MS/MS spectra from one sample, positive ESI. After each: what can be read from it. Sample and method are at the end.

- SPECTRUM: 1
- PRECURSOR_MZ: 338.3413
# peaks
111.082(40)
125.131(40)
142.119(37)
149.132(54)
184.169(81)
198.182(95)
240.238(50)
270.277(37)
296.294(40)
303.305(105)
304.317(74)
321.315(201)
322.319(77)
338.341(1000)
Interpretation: C22H44NO+; most likely C22H43NO as [M+H]+. No structure assigned. (p = 0.89). tR 10.1 min.
Peaks: 338.341 = C22H44NO+ precursor; 321.315 = C22H41O+ (NH3 lost); 303.305 = C22H39+ (H2O + NH3 lost); 296.294 = C19H38NO+ (C3H6 lost); 184.169 = C11H22NO+; 149.132 = C11H17+

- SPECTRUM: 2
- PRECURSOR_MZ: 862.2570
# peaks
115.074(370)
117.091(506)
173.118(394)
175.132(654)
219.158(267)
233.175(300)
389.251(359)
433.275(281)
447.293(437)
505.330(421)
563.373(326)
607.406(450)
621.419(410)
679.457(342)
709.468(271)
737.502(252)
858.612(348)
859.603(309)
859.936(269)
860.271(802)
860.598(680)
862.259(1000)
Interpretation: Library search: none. No confident formula. tR 10.1 min.

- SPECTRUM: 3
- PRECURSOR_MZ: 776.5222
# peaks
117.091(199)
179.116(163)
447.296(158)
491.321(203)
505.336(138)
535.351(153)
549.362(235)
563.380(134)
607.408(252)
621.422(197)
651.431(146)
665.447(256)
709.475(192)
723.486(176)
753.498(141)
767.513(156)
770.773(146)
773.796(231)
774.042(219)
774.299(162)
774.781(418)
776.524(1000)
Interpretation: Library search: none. No confident formula. tR 10.9 min.

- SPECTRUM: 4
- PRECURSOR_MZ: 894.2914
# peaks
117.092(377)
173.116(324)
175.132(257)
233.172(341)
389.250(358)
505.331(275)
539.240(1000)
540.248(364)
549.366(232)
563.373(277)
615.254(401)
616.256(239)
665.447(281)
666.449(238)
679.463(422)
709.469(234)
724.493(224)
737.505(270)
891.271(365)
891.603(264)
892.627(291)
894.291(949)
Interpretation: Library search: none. No confident formula. By mass alone: 117.092 C6H13O2+. tR 11.6 min.

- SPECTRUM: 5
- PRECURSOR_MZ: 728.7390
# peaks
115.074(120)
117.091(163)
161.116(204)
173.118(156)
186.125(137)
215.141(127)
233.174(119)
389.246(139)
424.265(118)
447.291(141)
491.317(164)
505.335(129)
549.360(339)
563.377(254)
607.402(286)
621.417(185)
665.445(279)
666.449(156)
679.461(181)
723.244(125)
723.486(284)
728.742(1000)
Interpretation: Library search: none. No confident formula. tR 11.8 min.

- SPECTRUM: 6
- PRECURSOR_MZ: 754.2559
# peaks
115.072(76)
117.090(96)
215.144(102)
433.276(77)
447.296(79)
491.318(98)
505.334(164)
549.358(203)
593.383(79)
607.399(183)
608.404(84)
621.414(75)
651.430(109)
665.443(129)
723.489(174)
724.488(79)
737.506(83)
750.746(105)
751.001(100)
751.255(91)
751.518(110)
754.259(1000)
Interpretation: Ion formula probably C34H44NO18+. tR 12.2 min.

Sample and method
Source: Cyanobacteria
Instrument: maXis
Study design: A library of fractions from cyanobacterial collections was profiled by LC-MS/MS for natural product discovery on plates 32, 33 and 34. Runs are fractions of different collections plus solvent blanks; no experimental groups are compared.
Project: Cyanobacteria Plate 32 33 34
Accession: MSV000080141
